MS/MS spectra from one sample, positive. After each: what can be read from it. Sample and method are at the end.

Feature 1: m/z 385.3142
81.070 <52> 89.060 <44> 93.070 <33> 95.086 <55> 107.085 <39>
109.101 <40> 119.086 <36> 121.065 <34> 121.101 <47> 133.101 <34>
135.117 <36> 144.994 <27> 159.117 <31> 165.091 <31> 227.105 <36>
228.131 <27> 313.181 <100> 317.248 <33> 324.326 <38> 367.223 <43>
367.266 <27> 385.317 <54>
Best ion formula, uncertain: C22H42NO4+. What was isolated is the M+1 isotope of that ion. Confidence 0.65. RT 632 s.

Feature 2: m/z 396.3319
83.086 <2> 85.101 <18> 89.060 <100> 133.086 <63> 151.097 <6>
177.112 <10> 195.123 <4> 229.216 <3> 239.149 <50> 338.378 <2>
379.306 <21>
[M+NH4]+ of C20H42O6; a weak lead is 2-[2-[2-[2-(2-decoxyethoxy)ethoxy]ethoxy]ethoxy]ethanol, CCCCCCCCCCOCCOCCOCCOCCOCCO or something close to it. Confidence 0.51. RT 633 s.
Fragment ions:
85.101: C6H13+
89.060: C4H9O2+
133.086: C6H13O3+
151.097: C6H15O4+
177.112: C8H17O4+
195.123: C8H19O5+
239.149: C10H23O6+ (loss of C10H23N)
379.306: C20H43O6+ (loss of NH3)
Candidates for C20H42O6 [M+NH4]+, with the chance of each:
2-[2-[2-[2-(2-decoxyethoxy)ethoxy]ethoxy]ethoxy]ethanol, CCCCCCCCCCOCCOCCOCCOCCOCCO (0.51)
CCCCC(C)CCCCOCCOCCOCCOCCOCCO (0.06)
CCCCCCC(C)CCOCCOCCOCCOCCOCCO (0.05)
CC(C)CCCCCCCOCCOCCOCCOCCOCCO (0.04)
CCCCCC(C)CCCOCCOCCOCCOCCOCCO (0.04)
something else (0.30)

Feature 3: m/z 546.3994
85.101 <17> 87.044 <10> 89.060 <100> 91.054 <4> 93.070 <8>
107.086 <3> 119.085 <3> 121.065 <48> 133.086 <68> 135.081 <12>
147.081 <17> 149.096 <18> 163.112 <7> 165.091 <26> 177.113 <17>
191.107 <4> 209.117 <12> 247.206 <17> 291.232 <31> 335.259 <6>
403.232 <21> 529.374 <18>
[M+NH4]+ of C29H52O8; a weak lead is CCCCCCCCCc1ccc(OCCOCCOCCOCCOCCOCCOCCO)cc1 or something close to it. Confidence 0.52. RT 649 s.
Fragment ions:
85.101: C6H13+
87.044: C4H7O2+
93.070: C7H9+
121.065: C8H9O+
135.081: C9H11O+
147.081: C10H11O+
149.096: C10H13O+
163.112: C11H15O+
165.091: C10H13O2+
209.117: C12H17O3+
247.206: C17H27O+
291.232: C19H31O2+
403.232: C20H35O8+ (loss of C9H21N)
529.374: C29H53O8+ (loss of NH3)
Candidates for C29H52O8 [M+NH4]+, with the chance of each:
CCCCCCCCCc1ccc(OCCOCCOCCOCCOCCOCCOCCO)cc1 (0.22)
CCCCCCC(C)(C)c1ccc(OCCOCCOCCOCCOCCOCCOCCO)cc1 (0.18)
something else (0.60)

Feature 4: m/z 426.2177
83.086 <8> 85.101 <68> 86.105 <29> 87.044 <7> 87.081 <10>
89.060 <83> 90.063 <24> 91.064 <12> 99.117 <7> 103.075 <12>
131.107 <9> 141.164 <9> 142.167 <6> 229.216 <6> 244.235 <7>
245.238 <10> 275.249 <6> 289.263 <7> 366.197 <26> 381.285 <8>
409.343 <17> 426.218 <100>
Losses from the precursor: C2H4O2 to 366.197. Fragments with one fitting formula: 141.164 C10H21+, 131.107 C7H15O2+, 103.075 C5H11O2+, 99.117 C7H15+, 89.060 C4H9O2+, 87.081 C5H11O+, 87.044 C4H7O2+, 85.101 C6H13+, 83.086 C6H11+. RT 654 s.

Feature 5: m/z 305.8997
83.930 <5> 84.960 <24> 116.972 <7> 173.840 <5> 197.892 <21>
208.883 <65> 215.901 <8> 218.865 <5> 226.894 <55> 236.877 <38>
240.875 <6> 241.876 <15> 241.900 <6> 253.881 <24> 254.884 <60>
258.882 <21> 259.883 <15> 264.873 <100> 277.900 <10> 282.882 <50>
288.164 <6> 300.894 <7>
Likely inorganic or metal-containing ion. Confidence 0.80. RT 790 s.

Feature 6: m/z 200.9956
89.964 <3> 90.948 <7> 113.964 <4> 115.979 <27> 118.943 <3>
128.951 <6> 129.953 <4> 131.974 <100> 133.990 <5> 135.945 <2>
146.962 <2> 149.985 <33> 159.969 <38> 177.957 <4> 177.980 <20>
Likely inorganic or metal-containing ion. Confidence 0.80. RT 803 s.

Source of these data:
Source given for the study: environmental samples
Instrument: Q Exactive
Study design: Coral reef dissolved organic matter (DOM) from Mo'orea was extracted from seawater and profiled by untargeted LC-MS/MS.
Setting: coral reef, Mo'orea
Material: seawater DOM (PPL extract)
Method: Q Exactive LC-MS/MS, PPL extract
Project: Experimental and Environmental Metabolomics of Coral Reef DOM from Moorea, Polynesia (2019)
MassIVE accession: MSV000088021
